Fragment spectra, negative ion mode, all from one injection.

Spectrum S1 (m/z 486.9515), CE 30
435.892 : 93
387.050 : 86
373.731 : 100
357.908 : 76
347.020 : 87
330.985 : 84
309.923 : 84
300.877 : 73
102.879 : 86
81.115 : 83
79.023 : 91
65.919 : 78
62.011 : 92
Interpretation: Likely inorganic or metal-containing ion. The spectrum may be mixed. Retention 17.2 min.

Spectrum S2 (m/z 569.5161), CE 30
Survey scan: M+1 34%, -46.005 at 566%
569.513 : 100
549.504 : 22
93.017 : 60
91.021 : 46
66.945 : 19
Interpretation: Composition C35H69O5-; not identified further. This ion alone may not settle the call. Some main peaks are unassigned, so the spectrum may be mixed. Retention 17.2 min.

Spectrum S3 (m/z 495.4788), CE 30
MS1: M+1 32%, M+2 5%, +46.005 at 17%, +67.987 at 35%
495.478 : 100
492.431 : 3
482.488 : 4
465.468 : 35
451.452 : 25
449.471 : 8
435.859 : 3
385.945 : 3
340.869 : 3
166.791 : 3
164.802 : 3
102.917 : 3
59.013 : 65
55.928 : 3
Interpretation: Fragments: 451.452 C30H59O2-, 449.471 C31H61O-. Composition C32H63O3-; not identified further. Retention 17.2 min.

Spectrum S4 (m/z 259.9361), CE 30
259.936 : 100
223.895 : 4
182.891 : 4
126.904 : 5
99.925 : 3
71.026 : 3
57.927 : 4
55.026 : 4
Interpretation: Likely inorganic or metal-containing ion. Retention 17.2 min.

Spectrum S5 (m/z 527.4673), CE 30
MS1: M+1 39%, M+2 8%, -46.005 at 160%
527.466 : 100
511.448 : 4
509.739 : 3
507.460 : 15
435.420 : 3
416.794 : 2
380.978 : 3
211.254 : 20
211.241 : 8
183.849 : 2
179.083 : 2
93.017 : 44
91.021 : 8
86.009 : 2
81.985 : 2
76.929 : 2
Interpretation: Ion formula probably C32H63O5-. This ion alone may not settle the call. Retention 17.2 min.

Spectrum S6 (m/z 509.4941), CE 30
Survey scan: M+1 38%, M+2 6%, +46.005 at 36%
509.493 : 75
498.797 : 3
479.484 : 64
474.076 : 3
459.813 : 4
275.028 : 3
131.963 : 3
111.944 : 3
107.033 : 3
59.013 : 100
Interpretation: Ion formula probably C33H65O3-. Retention 17.2 min.

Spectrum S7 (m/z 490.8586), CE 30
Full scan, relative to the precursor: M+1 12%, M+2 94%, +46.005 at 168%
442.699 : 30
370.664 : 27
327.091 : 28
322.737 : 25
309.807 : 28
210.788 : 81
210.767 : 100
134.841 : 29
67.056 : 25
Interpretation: Likely inorganic or metal-containing ion. Retention 17.2 min.

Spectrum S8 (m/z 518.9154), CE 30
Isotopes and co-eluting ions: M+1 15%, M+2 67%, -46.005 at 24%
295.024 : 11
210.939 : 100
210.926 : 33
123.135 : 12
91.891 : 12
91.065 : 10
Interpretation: Likely inorganic or metal-containing ion. Retention 17.2 min.

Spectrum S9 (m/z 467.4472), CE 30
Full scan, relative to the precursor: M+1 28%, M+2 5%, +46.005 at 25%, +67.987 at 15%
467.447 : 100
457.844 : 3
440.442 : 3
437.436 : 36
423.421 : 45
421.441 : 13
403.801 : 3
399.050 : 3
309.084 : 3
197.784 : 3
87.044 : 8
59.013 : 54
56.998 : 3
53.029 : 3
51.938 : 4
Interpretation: Composition C30H59O3-; not identified further. Class: Fatty Acyls. Retention 17.3 min.

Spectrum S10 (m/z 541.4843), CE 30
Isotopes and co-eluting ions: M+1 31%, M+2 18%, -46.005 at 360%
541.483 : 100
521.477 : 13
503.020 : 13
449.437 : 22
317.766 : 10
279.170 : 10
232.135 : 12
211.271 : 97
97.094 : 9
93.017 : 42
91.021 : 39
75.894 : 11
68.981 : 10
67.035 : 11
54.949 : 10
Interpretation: Composition C33H65O5-; not identified further. This ion alone may not settle the call. Some main peaks are unassigned, so the spectrum may be mixed. Retention 17.3 min.

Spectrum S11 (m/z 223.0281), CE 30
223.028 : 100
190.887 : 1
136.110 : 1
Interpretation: Likely inorganic or metal-containing ion. A better scan would help confirm this. Retention 17.3 min.

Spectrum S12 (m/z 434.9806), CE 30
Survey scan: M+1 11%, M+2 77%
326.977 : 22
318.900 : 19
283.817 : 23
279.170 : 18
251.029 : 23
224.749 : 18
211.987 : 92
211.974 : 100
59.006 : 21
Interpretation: Likely inorganic or metal-containing ion. Retention 17.3 min.

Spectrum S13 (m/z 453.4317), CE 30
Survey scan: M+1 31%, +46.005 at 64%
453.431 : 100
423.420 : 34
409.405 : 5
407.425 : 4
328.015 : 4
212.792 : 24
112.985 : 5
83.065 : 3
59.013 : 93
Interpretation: Composition C29H57O3-; not identified further. Retention 17.3 min.

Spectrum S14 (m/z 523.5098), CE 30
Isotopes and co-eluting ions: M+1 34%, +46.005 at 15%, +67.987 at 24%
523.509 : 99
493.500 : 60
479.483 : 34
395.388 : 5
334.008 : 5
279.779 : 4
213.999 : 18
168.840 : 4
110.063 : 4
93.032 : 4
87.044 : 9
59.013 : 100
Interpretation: Composition C34H67O3-; not identified further. Retention 17.3 min.

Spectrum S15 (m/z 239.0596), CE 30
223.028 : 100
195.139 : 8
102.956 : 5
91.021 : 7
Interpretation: Formula candidates: C8H15O6S- (score 0.57, explains 44%); C11H12ClN2O2- (score 0.18, explains 39%). If right, neutral C8H16O6S, [M-H]-. Retention 17.3 min.

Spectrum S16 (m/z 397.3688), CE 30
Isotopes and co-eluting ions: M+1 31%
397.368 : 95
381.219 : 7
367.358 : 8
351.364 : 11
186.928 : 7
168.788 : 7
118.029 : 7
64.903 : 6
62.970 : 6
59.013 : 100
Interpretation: Composition C25H49O3-; not identified further. Retention 17.3 min.

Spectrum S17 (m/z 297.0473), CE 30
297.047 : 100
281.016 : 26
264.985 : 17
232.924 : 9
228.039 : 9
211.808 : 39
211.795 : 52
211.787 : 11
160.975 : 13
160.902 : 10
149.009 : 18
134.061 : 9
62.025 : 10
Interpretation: Likely inorganic or metal-containing ion. The spectrum may be mixed. Retention 17.3 min.

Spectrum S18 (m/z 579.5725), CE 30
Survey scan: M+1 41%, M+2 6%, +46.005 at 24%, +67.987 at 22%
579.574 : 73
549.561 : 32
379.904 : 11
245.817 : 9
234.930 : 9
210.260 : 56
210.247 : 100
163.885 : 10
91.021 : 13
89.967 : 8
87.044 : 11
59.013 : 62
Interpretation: Ion formula probably C38H75O3-. A better scan would help confirm this. Retention 17.3 min.

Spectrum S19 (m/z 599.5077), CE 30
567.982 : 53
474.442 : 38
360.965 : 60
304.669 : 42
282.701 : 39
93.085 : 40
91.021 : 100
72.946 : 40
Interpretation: Likely inorganic or metal-containing ion. The spectrum may be mixed. Retention 17.4 min.

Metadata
Acquired on: Thermo Q Exactive HF-X Orbitrap
Method: reversed phase C30, polarity switching
Run type: pooled QC
Sample: material: Blood (plasma); sample source: Plasma VLDL Fraction; chromatography: Reversed phase; Thermo Accucore C30 (150 x 2.1 mm, 2.6 µm)
Title: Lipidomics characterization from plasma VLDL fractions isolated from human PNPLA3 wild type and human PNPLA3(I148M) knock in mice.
